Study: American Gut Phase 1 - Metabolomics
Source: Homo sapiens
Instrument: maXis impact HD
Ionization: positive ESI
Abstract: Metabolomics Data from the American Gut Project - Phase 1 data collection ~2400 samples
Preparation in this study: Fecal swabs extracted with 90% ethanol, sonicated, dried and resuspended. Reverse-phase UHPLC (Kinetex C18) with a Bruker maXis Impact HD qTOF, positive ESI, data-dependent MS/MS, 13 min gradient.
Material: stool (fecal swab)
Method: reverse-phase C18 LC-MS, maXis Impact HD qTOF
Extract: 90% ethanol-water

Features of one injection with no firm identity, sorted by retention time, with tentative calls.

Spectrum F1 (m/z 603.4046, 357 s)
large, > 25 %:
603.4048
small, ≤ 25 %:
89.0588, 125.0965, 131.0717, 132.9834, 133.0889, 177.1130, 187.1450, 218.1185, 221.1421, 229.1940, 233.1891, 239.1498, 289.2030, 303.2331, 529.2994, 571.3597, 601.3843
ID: By mass alone: 125.0965 C8H13O+, 89.0588 C4H9O2+. Often a marker: 89.0588 (polyethylene glycol unit); isomers are possible. No confident formula. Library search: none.

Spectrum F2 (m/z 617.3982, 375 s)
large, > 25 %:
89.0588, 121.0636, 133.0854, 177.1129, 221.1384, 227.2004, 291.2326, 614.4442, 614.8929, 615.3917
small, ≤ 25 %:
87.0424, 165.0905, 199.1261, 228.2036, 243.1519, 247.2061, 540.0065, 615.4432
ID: By mass alone: 89.0588 C4H9O2+. Often a marker: 89.0588 (polyethylene glycol unit); isomers are possible. No confident formula. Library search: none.

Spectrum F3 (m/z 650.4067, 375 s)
large, > 25 %:
89.0589 [C4H9O2+], 133.0853, 177.1112, 247.2038, 291.2312 [C19H31O2+], 646.8763, 650.4083 [precursor]
small, ≤ 25 %:
121.0643 [C8H9O+], 131.0695 [C6H11O3+], 165.0901 [C10H13O2+], 188.1031, 210.1169, 221.1382 [C10H21O5+], 232.1292, 451.2286, 647.3751, 647.9237, 648.4316
ID: Ion formula probably C30H61NNaO12+. This ion alone may not settle the call.

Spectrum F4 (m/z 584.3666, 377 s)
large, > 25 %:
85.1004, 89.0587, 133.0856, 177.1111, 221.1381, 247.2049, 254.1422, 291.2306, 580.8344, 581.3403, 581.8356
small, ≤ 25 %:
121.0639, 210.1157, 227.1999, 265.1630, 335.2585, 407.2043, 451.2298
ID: By mass alone: 89.0587 C4H9O2+, 85.1004 C6H13+. Often a marker: 89.0587 (polyethylene glycol unit); isomers are possible. No confident formula. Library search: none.

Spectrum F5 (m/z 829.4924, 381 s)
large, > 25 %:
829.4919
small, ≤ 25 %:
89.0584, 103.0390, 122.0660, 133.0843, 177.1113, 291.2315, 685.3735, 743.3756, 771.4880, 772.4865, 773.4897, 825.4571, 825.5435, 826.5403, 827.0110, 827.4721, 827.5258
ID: By mass alone: 103.0390 C4H7O3+. No confident formula. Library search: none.

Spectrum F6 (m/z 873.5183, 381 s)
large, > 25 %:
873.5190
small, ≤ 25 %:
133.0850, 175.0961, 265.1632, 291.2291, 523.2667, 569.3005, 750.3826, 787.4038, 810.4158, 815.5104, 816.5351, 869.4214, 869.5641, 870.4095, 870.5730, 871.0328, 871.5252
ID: No confident formula. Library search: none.

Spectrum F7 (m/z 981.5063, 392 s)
large, > 25 %:
923.4642, 981.5069 [precursor]
small, ≤ 25 %:
145.1003 [C11H13+], 187.1478 [C14H19+], 623.3589, 681.4050, 682.4017 [C38H59NaO9+•], 683.3732 [C37H56NaO10+], 741.4065, 743.4075 [C34H63O17+], 801.4465, 861.4625, 862.4663, 863.4484, 921.4833, 922.4904, 977.5565, 979.5054
ID: Ion formula probably C48H78NaO19+. This scan alone may not settle the call.

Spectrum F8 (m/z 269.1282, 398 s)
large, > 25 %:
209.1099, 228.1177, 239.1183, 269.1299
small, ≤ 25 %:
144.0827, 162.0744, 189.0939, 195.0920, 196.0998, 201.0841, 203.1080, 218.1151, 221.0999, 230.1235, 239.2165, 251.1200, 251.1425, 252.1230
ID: Ion formula probably C16H17N2O2+.

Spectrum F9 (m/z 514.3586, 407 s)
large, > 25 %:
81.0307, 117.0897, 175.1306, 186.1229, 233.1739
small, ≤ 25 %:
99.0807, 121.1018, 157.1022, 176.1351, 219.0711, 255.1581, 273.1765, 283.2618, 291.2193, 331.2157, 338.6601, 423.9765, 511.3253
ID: By mass alone: 121.1018 C9H13+, 99.0807 C6H11O+. No confident formula. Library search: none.

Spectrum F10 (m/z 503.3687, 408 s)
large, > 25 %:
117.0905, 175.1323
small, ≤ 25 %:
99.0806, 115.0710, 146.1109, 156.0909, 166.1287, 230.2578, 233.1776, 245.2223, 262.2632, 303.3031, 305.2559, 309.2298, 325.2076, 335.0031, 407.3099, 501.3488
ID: By mass alone: 99.0806 C6H11O+. Ranked ion formulas (unconfirmed): C26H51N2O7+ (64% of fragment height). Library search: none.

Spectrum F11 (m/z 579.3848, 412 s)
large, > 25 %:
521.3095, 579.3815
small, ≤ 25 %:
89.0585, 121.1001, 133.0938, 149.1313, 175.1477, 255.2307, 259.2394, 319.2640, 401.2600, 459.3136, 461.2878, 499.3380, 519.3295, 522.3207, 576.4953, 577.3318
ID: By mass alone: 121.1001 C9H13+, 89.0585 C4H9O2+. Often a marker: 89.0585 (polyethylene glycol unit); isomers are possible. No confident formula. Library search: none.

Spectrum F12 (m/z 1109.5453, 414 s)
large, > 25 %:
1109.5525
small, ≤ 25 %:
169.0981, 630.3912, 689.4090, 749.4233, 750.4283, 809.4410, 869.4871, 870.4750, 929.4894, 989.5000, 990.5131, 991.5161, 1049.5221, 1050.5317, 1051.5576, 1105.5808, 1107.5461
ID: Mass differences fit C2H4O2 to 1049.5221. No confident formula. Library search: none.

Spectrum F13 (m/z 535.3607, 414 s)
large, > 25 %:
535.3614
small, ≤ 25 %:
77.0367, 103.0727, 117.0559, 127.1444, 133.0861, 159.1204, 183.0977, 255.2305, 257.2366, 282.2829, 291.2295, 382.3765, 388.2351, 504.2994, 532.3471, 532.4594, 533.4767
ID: No confident formula. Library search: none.

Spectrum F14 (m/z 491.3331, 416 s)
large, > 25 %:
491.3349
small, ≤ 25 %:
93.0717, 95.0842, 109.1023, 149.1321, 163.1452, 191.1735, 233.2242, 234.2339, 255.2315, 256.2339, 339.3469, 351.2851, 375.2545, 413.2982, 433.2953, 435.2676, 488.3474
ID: Mass differences fit C4H8 to 435.2676. By mass alone: 149.1321 C11H17+. No confident formula. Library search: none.

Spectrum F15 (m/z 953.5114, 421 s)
large, > 25 %:
951.5217, 953.5098 [precursor]
small, ≤ 25 %:
175.1474 [C13H19+], 211.1493, 533.3596 [C33H50NaO4+], 594.3856 [C35H55NaO6+•], 653.3981 [C37H58NaO8+], 713.4303, 714.4279 [C39H63NaO10+•], 771.4742, 773.4478, 831.4880, 833.4706 [C45H69O14+], 891.5079 [C46H76NaO15+], 893.5014, 894.4915, 949.5126, 950.5113
ID: Ion formula probably C47H78NaO18+. This scan alone may not settle the call.

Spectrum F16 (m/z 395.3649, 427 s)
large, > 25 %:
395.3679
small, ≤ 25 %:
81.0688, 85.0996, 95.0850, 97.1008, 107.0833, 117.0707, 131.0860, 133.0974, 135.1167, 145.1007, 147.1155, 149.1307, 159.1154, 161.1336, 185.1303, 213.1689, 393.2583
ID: Ion formula probably C29H47+. This scan alone may not settle the call.

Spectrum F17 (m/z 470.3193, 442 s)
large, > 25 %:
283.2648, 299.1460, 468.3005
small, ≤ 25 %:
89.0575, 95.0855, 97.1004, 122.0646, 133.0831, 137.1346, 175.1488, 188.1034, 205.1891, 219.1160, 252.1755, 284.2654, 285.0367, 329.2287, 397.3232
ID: By mass alone: 97.1004 C7H13+, 95.0855 C7H11+. No confident formula. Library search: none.

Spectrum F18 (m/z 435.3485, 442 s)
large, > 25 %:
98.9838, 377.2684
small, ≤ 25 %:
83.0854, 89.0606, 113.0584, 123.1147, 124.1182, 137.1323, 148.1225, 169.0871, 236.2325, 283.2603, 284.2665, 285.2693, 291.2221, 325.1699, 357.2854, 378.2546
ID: By mass alone: 137.1323 C10H17+, 83.0854 C6H11+. No confident formula. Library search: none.

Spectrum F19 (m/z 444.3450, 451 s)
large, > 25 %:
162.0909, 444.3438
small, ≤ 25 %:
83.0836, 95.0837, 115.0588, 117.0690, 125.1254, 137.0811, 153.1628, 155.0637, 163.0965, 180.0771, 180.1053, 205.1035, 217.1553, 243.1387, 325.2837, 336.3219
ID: By mass alone: 153.1628 C11H21+, 117.0690 C9H9+. No confident formula. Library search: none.

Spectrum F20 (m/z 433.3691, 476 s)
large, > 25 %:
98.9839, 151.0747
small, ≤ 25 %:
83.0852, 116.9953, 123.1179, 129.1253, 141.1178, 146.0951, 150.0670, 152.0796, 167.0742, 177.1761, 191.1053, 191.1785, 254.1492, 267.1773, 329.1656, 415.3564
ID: Ion formula probably C28H49O3+. This scan alone may not settle the call.

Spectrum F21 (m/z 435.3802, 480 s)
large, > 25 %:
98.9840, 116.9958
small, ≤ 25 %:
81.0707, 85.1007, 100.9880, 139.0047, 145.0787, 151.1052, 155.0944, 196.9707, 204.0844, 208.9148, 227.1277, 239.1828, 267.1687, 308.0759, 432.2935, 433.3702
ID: By mass alone: 85.1007 C6H13+, 81.0707 C6H9+. No confident formula. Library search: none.

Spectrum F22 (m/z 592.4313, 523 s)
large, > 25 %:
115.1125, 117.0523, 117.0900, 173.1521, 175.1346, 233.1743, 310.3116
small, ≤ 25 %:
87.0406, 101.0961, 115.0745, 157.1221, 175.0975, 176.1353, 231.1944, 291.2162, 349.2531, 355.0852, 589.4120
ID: By mass alone: 115.1125 C7H15O+, 101.0961 C6H13O+. No confident formula. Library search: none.

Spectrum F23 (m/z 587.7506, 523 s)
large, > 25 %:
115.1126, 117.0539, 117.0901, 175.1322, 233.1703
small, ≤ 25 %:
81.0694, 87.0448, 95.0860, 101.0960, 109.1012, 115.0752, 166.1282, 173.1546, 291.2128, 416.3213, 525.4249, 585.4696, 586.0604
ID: By mass alone: 117.0539 C5H9O3+, 109.1012 C8H13+, 95.0860 C7H11+, 87.0448 C4H7O2+, 81.0694 C6H9+. No confident formula. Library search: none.

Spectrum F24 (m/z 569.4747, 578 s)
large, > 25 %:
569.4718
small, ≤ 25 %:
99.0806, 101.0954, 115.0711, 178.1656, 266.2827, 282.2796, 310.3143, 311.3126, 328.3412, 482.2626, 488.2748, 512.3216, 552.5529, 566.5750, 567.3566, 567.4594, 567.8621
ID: By mass alone: 99.0806 C6H11O+. No confident formula. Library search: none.
